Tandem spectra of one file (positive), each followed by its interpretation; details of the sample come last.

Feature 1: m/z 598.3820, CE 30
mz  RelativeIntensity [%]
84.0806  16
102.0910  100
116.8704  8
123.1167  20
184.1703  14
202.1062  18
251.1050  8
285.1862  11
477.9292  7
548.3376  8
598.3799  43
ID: Fragments with one fitting formula: 123.1167 C9H15+, 102.0910 C5H12NO+, 84.0806 C5H10N+. Possible markers: 84.0806 (lysine or pipecolate immonium). It comes off at 73 s.

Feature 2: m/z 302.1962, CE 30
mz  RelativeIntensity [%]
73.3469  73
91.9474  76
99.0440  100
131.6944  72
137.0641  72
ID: Ion formula probably C15H28NO5+. A better scan would help confirm this. Some main peaks are unassigned, so the spectrum may be mixed. It comes off at 71 s.

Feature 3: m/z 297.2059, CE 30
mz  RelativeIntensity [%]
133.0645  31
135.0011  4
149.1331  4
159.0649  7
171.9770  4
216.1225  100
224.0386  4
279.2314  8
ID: Ion formula probably C17H29O4+. Another ion of the same compound would help confirm this. Some main peaks are unassigned, so the spectrum may be mixed. The spectrum may be mixed. It comes off at 72 s.

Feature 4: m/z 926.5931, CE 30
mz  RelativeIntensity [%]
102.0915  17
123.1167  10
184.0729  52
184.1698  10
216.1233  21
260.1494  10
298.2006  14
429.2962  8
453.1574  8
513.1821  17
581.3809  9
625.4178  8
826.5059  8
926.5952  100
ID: Fragments with one fitting formula: 123.1167 C9H15+, 102.0915 C5H12NO+. It comes off at 70 s.

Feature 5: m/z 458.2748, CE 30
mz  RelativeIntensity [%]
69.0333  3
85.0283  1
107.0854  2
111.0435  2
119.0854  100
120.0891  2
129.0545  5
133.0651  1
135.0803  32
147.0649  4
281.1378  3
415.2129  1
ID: Tentative formulas, best first: C23H40NO8+ (88% of fragment height). Assuming C23H40NO8+: fragments: 147.0649 C6H11O4+, 135.0803 C9H11O+, 129.0545 C6H9O3+, 119.0854 C9H11+. The spectrum may be mixed. It comes off at 72 s.

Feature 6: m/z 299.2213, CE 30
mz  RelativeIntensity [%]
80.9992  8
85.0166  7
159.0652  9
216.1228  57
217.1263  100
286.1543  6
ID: Ion formula probably C17H31O4+. Another ion of the same compound would help confirm this. Some main peaks are unassigned, so the spectrum may be mixed. It comes off at 72 s.

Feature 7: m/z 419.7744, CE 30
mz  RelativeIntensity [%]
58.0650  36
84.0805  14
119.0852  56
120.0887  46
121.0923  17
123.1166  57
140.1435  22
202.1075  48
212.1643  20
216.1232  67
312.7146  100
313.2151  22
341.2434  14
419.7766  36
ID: Fragments with one fitting formula: 140.1435 C9H18N+, 123.1166 C9H15+, 119.0852 C9H11+, 84.0805 C5H10N+, 58.0650 C3H8N+. The spectrum may be mixed. It comes off at 70 s.

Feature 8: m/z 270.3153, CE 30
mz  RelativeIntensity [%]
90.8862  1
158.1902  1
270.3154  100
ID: Ion formula probably C18H40N+. A better scan would help confirm this. Confidence 0.82. It comes off at 72 s.
Peak assignments: 270.3154 C18H40N+ precursor; 158.1902 C10H24N+

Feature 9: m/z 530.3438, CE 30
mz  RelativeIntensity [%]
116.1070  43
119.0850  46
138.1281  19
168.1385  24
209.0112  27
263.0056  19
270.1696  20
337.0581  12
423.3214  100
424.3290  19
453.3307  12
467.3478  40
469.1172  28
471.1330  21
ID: Fragments with one fitting formula: 119.0850 C9H11+, 116.1070 C6H14NO+. It comes off at 70 s.

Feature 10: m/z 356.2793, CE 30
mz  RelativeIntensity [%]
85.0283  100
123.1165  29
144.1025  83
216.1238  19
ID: Composition C20H38NO4+; not identified further. Class: Fatty Acyls. Confidence 1.00. It comes off at 71 s.
Peak assignments: 144.1025 C7H14NO2+; 123.1165 C9H15+; 85.0283 C4H5O2+

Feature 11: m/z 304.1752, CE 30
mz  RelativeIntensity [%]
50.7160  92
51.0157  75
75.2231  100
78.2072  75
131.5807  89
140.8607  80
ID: Ion formula probably C14H26NO6+. A better scan would help confirm this. Some main peaks are unassigned, so the spectrum may be mixed. It comes off at 72 s.

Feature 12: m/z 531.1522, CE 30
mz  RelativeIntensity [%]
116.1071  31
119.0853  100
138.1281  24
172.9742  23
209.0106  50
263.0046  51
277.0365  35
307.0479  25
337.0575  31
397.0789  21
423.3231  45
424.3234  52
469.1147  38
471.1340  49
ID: Fragments with one fitting formula: 119.0853 C9H11+, 116.1071 C6H14NO+. It comes off at 70 s.

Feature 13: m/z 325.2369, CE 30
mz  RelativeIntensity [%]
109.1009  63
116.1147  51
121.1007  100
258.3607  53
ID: Ion formula probably C19H33O4+. Confidence 0.86. It comes off at 72 s.
Peak assignments: 121.1007 C9H13+; 109.1009 C8H13+

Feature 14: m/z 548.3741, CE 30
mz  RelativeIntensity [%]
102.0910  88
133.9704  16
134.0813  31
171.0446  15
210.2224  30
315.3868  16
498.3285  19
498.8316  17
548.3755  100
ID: Fragments with one fitting formula: 134.0813 C5H12NO3+, 102.0910 C5H12NO+. It comes off at 71 s.

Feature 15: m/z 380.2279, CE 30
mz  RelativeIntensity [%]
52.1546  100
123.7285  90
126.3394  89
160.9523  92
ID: Ion formula probably C17H34NO8+. Another ion of the same compound would help confirm this. Some main peaks are unassigned, so the spectrum may be mixed. It comes off at 72 s.

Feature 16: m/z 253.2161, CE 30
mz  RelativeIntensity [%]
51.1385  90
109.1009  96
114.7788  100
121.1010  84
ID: Composition C16H29O2+; not identified further. A better scan would help confirm this. It comes off at 74 s.

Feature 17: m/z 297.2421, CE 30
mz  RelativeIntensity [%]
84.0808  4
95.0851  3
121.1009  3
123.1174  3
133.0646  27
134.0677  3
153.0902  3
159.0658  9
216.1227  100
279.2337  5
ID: Composition C18H33O3+; not identified further. A better scan would help confirm this. Some main peaks are unassigned, so the spectrum may be mixed. The spectrum may be mixed. It comes off at 70 s.

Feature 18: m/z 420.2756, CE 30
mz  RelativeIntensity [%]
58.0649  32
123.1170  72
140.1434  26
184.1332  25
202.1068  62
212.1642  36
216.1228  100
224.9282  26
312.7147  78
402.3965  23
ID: Fragments with one fitting formula: 140.1434 C9H18N+, 123.1170 C9H15+, 58.0649 C3H8N+. It comes off at 72 s.

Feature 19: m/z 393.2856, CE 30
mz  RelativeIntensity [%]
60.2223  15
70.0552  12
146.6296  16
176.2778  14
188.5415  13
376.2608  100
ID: Composition C21H37N4O3+; not identified further. A better scan would help confirm this. It comes off at 73 s.

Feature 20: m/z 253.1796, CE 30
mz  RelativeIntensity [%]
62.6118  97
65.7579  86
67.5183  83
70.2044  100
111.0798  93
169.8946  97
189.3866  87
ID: Composition C15H25O3+; not identified further. A better scan would help confirm this. Some main peaks are unassigned, so the spectrum may be mixed. It comes off at 70 s.

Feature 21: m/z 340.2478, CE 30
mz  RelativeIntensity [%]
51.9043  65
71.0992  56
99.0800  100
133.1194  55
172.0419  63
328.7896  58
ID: Ion formula probably C19H34NO4+. Some main peaks are unassigned, so the spectrum may be mixed. It comes off at 72 s.

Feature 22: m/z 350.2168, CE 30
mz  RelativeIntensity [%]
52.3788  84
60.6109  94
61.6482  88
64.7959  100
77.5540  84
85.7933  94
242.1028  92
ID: Ion formula probably C16H32NO7+. A better scan would help confirm this. Some main peaks are unassigned, so the spectrum may be mixed. It comes off at 72 s.

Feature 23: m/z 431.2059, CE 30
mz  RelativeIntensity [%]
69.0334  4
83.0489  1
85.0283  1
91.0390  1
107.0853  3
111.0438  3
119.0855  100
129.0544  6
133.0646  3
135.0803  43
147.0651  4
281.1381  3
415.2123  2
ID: Ion formula probably C24H31O7+. Confidence 0.63. The spectrum may be mixed. It comes off at 72 s.
Peak assignments: 147.0651 C6H11O4+; 135.0803 C9H11O+; 129.0544 C6H9O3+; 119.0855 C9H11+; 69.0334 C4H5O+

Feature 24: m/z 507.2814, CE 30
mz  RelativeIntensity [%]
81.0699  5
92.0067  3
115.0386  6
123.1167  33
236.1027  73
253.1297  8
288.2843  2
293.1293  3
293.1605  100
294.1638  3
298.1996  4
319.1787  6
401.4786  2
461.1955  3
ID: Fragments with one fitting formula: 123.1167 C9H15+, 115.0386 C5H7O3+, 81.0699 C6H9+. It comes off at 73 s.

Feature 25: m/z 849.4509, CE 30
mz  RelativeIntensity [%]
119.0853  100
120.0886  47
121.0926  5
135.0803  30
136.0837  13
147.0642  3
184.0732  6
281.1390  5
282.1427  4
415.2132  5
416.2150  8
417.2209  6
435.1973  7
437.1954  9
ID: Fragments with one fitting formula: 135.0803 C9H11O+, 119.0853 C9H11+. It comes off at 71 s.

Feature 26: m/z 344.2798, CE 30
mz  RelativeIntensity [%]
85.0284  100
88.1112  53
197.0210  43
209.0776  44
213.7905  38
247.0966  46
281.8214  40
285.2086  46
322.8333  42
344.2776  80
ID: Ion formula probably C19H38NO4+. A better scan would help confirm this. It comes off at 73 s.

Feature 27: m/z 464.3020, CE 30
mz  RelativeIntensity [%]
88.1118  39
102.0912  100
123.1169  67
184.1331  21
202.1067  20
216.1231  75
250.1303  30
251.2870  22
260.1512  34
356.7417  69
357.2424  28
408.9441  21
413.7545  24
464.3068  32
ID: Fragments with one fitting formula: 123.1169 C9H15+, 102.0912 C5H12NO+, 88.1118 C5H14N+. The spectrum may be mixed. It comes off at 72 s.

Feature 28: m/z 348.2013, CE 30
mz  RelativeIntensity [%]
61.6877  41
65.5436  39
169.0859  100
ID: Ion formula probably C16H30NO7+. A better scan would help confirm this. Confidence 0.71. It comes off at 73 s.
Peak assignments: 169.0859 C9H13O3+

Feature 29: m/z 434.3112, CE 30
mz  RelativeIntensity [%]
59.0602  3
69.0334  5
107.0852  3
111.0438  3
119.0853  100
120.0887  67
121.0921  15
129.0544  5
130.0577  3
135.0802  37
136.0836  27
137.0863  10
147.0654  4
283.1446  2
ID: Fragments with one fitting formula: 135.0802 C9H11O+, 119.0853 C9H11+, 69.0334 C4H5O+. It comes off at 70 s.

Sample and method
Organism: Caenorhabditis elegans
MS platform: Thermo Orbitrap ID-X Tribrid
Method: positive mode lipidomics, C18
Medium: NGM plates with OP50, 51 mM NaCl
Time: day 1 adult
Material: whole worms (day 1 adults)
Genotype: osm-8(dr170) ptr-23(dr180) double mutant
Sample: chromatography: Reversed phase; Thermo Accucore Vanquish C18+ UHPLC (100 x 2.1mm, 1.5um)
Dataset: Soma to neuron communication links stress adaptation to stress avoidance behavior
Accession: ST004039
